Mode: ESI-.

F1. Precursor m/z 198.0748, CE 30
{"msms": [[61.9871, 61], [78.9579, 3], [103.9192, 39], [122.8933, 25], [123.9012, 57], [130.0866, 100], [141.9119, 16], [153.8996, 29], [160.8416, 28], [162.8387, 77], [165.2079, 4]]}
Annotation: Ion formula C7H13NNaO4-; adduct and structure open. Another ion of the same compound would help confirm this. Some main peaks are unassigned, so the spectrum may be mixed. The spectrum may be mixed. Retention 1.5 min.

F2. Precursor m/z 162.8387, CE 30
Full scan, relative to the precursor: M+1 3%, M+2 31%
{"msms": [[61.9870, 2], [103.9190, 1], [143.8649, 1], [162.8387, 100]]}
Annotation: Likely inorganic or metal-containing ion. A better scan would help confirm this. Confidence 0.76. Retention 1.5 min.

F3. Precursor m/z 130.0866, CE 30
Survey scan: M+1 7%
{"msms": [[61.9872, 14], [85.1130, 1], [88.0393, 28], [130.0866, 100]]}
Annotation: Losses from the precursor: C3H6 to 88.0393. No confident formula. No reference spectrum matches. Retention 1.5 min.

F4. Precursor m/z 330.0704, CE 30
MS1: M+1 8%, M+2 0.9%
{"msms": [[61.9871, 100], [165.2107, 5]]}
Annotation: Likely inorganic or metal-containing ion. Confidence 0.65. Retention 1.5 min.

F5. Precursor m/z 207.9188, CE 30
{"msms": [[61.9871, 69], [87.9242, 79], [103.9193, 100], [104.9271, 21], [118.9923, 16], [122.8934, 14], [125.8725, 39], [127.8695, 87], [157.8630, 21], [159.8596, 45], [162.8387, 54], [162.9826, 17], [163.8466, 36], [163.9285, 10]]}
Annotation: Likely inorganic or metal-containing ion. Confidence 0.80. The spectrum may be mixed. Retention 1.5 min.

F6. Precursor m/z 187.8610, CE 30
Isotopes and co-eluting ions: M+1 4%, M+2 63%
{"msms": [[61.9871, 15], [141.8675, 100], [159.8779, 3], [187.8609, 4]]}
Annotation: Likely inorganic or metal-containing ion. Confidence 0.80. Retention 1.6 min.

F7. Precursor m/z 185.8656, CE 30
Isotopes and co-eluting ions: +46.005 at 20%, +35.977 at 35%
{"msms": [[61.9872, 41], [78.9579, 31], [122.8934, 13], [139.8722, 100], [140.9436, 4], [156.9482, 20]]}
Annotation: Likely inorganic or metal-containing ion. Confidence 0.80. Retention 1.7 min.

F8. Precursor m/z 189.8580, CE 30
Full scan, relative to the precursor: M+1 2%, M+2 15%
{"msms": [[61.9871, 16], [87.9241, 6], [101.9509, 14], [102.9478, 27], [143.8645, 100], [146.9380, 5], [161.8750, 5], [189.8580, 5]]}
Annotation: Likely inorganic or metal-containing ion. A better scan would help confirm this. Confidence 0.78. Retention 1.7 min.

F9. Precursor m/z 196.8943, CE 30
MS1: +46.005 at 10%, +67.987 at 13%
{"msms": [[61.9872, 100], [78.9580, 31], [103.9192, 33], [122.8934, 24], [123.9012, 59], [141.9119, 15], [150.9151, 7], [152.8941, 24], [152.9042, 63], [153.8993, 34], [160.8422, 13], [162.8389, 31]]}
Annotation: Likely inorganic or metal-containing ion. Confidence 0.80. Retention 1.7 min.

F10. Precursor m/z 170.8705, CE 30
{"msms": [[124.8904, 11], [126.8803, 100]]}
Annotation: Likely inorganic or metal-containing ion. Confidence 0.80. The spectrum may be mixed. Retention 1.7 min.

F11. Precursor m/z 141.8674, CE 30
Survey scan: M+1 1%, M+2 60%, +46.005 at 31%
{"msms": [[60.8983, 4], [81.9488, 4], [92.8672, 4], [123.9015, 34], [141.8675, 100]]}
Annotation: Likely inorganic or metal-containing ion. Confidence 0.65. Retention 1.8 min.

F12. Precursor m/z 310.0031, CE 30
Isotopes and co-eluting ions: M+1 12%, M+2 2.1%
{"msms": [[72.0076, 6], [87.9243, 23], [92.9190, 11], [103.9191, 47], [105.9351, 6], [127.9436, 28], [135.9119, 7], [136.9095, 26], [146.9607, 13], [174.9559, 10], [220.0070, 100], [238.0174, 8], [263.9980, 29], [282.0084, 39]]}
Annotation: Likely inorganic or metal-containing ion. Confidence 0.80. Retention 1.8 min.

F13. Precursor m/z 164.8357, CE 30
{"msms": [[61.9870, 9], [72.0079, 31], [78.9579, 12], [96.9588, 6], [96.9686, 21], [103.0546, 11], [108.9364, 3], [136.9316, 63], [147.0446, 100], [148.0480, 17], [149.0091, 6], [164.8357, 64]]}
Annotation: Likely inorganic or metal-containing ion. Confidence 0.80. The spectrum may be mixed. Retention 1.8 min.

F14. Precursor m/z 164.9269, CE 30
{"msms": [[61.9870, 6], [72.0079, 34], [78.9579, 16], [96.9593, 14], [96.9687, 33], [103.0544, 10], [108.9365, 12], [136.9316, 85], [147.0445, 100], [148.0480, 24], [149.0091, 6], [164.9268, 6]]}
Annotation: Likely inorganic or metal-containing ion. A better scan would help confirm this. Confidence 0.76. The spectrum may be mixed. Retention 1.8 min.

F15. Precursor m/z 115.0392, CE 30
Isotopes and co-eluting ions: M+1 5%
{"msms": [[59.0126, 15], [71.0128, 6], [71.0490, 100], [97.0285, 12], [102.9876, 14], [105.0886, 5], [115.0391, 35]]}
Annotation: Ion C5H7O3-, likely [M-H]- of C5H8O3; structure open. Confidence 0.84. Retention 1.8 min.
Assigned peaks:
  59.0126: C2H3O2- (loss of C3H4O)
  71.0128: C3H3O2- (loss of C2H4O)
  71.0490: C4H7O- (loss of CO2)
  97.0285: C5H5O2- (loss of H2O)
  115.0391: precursor
Chance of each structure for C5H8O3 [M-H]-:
  5-oxopentanoate, O=CCCCC(=O)O (18%)
  Levulinic acid, CC(=O)CCC(=O)O (7%)
  4-hydroxypent-2-enoic acid, CC(O)C=CC(=O)O (6%)
  2-Methylacetoacetic acid, CC(=O)C(C)C(=O)O (4%)
  5-hydroxypent-4-enoic acid, O=C(O)CCC=CO (in silico) (3%)
  something else (62%)

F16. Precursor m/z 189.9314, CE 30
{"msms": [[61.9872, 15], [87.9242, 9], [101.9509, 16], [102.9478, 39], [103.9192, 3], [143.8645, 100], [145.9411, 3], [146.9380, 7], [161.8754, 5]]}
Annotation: Likely inorganic or metal-containing ion. Confidence 0.80. The spectrum may be mixed. Retention 1.8 min.

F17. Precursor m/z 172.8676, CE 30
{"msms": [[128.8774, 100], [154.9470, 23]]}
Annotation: Likely inorganic or metal-containing ion. A better scan would help confirm this. Confidence 0.77. Retention 1.9 min.

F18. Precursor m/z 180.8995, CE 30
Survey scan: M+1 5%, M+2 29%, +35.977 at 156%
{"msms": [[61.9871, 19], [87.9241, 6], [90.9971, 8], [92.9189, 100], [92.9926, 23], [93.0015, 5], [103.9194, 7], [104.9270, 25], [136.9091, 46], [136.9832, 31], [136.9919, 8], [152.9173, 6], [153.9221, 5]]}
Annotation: Likely inorganic or metal-containing ion. Confidence 0.80. Retention 1.9 min.

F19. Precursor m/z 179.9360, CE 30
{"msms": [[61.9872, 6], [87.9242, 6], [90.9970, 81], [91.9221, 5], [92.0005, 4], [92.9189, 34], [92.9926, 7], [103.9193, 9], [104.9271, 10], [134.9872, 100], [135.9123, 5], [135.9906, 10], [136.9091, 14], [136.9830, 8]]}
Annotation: Likely inorganic or metal-containing ion. Confidence 0.80. The spectrum may be mixed. Retention 1.9 min.

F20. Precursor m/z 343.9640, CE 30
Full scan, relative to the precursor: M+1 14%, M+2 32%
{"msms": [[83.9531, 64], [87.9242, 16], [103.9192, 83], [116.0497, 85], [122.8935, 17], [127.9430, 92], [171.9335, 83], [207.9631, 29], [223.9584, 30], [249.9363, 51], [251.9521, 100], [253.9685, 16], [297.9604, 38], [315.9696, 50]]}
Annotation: Likely inorganic or metal-containing ion. Confidence 0.80. Retention 2.0 min.

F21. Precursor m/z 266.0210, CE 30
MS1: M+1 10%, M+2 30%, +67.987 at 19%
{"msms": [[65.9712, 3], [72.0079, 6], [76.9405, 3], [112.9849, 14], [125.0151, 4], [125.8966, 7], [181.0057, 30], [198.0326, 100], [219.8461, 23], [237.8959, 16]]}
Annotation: Ion formula C10H10ClNNaO4-; adduct and structure open. Another ion of the same compound would help confirm this. Retention 2.0 min.

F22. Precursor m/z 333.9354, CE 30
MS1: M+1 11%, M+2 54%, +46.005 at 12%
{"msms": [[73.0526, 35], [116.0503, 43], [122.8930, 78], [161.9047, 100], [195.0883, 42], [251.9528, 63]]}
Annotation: Likely inorganic or metal-containing ion. A better scan would help confirm this. Confidence 0.78. Retention 2.0 min.

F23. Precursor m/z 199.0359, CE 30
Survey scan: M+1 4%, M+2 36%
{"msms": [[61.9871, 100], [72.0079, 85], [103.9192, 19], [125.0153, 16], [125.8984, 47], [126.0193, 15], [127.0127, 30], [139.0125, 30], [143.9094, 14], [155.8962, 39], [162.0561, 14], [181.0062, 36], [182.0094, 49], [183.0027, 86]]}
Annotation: Ion formula probably C7H7N2O5-. Retention 2.0 min.

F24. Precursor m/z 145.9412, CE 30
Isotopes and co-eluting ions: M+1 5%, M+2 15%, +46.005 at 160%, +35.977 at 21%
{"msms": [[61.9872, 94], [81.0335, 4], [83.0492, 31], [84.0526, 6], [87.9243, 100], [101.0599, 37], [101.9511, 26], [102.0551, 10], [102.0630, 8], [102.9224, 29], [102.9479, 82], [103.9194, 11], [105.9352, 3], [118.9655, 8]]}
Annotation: Likely inorganic or metal-containing ion. Confidence 0.80. Retention 2.1 min.

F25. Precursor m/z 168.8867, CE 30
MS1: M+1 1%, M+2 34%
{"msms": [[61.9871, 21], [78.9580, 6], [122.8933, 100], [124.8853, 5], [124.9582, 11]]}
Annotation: Likely inorganic or metal-containing ion. Confidence 0.80. Retention 2.2 min.

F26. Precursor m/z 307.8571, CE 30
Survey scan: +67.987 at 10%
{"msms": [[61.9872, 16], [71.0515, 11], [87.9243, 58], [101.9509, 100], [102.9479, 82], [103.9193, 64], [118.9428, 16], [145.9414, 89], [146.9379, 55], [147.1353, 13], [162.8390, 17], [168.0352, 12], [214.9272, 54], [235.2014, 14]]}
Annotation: Likely inorganic or metal-containing ion. Confidence 0.80. Retention 2.2 min.

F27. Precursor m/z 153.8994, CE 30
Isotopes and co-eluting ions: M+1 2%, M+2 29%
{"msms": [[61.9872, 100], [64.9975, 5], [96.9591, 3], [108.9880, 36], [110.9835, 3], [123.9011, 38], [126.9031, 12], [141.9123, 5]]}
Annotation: Likely inorganic or metal-containing ion. Confidence 0.80. Retention 2.2 min.

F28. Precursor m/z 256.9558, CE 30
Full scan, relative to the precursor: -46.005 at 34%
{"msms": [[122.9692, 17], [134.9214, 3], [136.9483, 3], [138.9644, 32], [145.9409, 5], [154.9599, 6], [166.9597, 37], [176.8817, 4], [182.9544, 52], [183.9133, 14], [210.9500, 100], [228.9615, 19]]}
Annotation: Likely inorganic or metal-containing ion. Confidence 0.80. Retention 2.2 min.

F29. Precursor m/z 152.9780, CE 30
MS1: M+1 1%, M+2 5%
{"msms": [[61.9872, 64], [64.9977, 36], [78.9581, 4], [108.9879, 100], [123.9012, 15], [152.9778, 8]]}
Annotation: Likely inorganic or metal-containing ion. Confidence 0.80. Retention 2.3 min.

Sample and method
Organism or sample type: Homo sapiens
Instrument: Thermo Q Exactive Orbitrap
Time: 24 h
Method: negative mode, reversed phase
Treatment: normoxia (control)
Strain: 5637 bladder cancer cell line
Material: cultured cells
Sample: sample source: 5637 cells
Data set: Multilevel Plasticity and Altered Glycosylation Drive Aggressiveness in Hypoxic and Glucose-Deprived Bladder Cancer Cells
